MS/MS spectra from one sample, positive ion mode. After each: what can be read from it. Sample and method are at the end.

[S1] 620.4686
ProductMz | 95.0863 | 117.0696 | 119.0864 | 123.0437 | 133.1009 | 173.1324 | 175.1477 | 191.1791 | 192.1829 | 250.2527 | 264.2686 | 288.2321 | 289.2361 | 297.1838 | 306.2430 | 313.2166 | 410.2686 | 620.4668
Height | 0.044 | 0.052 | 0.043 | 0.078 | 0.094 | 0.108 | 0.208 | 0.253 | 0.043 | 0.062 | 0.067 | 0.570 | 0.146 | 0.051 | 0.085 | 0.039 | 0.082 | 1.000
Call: Best ion formula, uncertain: C40H62NO4+. (p = 0.75). Eluted at 18.0 min.
Candidates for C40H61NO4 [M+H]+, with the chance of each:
CC1=CCCC2C1(C)CCC(C)C2(C)CCC(=CN1C(=O)CC(=CCC2(C)C(C)CCC3(C)C(C)CCCC23)C1=O)CC(=O)O (in silico) (11%)
other (89%)

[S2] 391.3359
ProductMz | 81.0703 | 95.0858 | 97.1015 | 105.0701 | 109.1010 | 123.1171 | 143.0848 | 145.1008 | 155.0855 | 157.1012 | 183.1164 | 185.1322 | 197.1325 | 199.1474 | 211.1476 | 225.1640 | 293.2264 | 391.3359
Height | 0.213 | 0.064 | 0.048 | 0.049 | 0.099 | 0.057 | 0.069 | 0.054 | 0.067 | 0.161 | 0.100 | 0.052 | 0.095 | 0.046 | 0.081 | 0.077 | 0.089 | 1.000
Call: Best ion formula, uncertain: C29H43+. (p = 0.76). Eluted at 18.1 min.

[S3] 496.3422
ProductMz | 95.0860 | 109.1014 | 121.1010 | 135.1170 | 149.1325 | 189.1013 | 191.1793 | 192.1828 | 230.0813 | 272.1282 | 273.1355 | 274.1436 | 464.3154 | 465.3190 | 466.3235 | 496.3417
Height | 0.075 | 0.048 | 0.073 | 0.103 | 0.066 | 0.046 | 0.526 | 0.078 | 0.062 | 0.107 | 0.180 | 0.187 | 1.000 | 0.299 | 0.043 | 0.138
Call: Likely formula C31H45NO4 ([M+H]+, ion C31H46NO4+). (p = 0.75). Eluted at 18.1 min.

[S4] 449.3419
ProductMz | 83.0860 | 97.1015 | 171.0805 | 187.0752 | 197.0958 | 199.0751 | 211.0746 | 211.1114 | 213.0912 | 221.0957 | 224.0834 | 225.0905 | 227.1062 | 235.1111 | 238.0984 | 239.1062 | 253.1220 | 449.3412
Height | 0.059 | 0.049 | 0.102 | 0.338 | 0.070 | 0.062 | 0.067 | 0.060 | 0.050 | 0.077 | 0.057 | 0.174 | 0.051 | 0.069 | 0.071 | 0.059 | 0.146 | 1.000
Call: Likely formula C31H44O2 ([M+H]+, ion C31H45O2+). (p = 0.70). Eluted at 18.1 min.
Candidates, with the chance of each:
CC(=CCC1=C(C)C(=O)c2ccccc2C1=O)CCC=C(C)CCCC(C)CCCC(C)C as [M+H]+ (30%)
CC1=C(C=CC(C)(O)CCCC(C)CCCC(C)CCCC(C)C)C(=O)c2ccccc2C1=O as [M+H-H2O]+ (4%)
other (66%)

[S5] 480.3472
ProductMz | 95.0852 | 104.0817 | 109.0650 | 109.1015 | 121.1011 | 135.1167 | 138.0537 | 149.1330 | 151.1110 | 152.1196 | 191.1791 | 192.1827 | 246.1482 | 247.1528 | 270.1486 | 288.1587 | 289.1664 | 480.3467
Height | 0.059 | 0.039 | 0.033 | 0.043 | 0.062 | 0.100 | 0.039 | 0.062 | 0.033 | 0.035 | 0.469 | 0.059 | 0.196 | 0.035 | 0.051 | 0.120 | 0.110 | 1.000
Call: Best ion formula, uncertain: C31H46NO3+. (p = 0.67). Eluted at 18.3 min.

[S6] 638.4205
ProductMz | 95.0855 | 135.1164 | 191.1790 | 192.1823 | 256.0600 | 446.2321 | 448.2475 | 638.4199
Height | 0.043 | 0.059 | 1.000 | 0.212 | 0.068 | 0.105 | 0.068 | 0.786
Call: Likely formula C42H55NO4 ([M+H]+, ion C42H56NO4+). (p = 0.77). Eluted at 19.0 min.

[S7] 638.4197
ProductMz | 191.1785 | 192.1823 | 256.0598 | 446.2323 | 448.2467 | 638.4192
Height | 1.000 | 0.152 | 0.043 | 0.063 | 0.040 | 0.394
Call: Best ion formula, uncertain: C42H56NO4+. Likely class: Prenol lipids. (p = 0.79). Eluted at 19.5 min.

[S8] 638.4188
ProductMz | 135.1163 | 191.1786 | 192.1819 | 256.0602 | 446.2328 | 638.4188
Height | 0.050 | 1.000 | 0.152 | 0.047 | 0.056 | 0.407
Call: Best ion formula, uncertain: C42H56NO4+. Likely class: Prenol lipids. (p = 0.79). Eluted at 20.0 min.

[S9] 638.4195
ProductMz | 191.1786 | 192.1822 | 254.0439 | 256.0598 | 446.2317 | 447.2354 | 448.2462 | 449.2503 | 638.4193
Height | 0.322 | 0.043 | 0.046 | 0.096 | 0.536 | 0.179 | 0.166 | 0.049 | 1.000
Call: Likely formula C42H55NO4 ([M+H]+, ion C42H56NO4+). (p = 0.74). Eluted at 20.4 min.

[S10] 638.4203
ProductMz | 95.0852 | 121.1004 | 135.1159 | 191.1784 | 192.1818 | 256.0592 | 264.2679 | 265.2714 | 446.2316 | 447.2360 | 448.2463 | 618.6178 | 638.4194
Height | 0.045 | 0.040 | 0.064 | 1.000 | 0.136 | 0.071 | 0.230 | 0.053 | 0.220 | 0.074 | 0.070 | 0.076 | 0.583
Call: Likely formula C42H55NO4 ([M+H]+, ion C42H56NO4+). (p = 0.75). Eluted at 20.9 min.

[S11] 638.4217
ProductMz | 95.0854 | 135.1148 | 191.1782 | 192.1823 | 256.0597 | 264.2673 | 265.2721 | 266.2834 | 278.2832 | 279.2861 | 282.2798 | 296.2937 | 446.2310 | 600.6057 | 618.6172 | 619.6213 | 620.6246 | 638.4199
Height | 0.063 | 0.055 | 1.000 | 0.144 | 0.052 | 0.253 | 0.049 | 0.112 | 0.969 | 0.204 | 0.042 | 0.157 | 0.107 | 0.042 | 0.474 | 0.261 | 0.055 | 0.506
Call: Best ion formula, uncertain: C42H56NO4+. A better scan would help confirm this. (p = 0.52). Eluted at 21.3 min.

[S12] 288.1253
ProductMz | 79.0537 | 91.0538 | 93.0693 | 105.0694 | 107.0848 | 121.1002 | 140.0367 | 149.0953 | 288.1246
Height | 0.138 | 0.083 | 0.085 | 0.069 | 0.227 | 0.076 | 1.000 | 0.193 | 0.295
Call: Best ion formula, uncertain: C13H22NO4S+. (p = 0.57). Eluted at 21.6 min.

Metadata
Organism: Smenospongia (sponge)
Study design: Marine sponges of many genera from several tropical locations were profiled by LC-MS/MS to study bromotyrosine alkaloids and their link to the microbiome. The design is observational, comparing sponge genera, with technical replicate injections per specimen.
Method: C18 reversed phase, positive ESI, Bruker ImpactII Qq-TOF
Material: frozen sponge tissue
Extract: dichloromethane-methanol (1:1)
Setting: Florida Keys
Title: Mass spec data for marine sponges of disparate phylogeny
